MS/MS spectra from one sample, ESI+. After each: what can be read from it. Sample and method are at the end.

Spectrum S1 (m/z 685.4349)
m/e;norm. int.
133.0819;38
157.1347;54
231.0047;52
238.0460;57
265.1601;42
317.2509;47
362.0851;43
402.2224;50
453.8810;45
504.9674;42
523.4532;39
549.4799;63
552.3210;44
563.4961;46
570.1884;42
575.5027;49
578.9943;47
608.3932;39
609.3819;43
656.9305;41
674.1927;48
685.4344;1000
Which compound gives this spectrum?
Ion formula C42H63NaO4P+; adduct and structure open. This ion alone may not settle the call. It comes off at 8.9 min.

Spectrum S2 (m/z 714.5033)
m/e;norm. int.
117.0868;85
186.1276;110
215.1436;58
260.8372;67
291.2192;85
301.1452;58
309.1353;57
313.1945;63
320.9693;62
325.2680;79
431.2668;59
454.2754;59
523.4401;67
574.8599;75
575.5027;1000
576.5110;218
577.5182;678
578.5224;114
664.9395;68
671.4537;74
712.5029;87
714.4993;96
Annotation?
Tentatively the lipid PS O-33:2 (C39H74NO9P, [M+H-H2O]+). Confidence 0.58. It comes off at 9.4 min.
Peak assignments: 186.1276 = C13H16N+; 215.1436 = C15H19O+; 313.1945 = C24H25+; 575.5027 = C37H67O4+; 577.5182 = C37H69O4+; 714.4993 = precursor

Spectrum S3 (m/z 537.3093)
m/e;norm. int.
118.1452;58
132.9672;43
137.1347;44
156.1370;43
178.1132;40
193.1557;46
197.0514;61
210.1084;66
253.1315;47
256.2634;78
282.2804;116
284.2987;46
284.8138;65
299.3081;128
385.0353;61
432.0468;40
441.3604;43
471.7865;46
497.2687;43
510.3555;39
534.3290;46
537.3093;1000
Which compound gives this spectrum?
Best ion formula, uncertain: C31H47NaO4P+. This ion alone may not settle the call. It comes off at 9.6 min.

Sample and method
Study organism: Homo sapiens
Acquired on: maXis
Preparation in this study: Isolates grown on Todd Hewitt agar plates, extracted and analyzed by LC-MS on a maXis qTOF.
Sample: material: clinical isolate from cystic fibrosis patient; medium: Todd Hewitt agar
Data set: CF Strains Todd Hewitt Agar
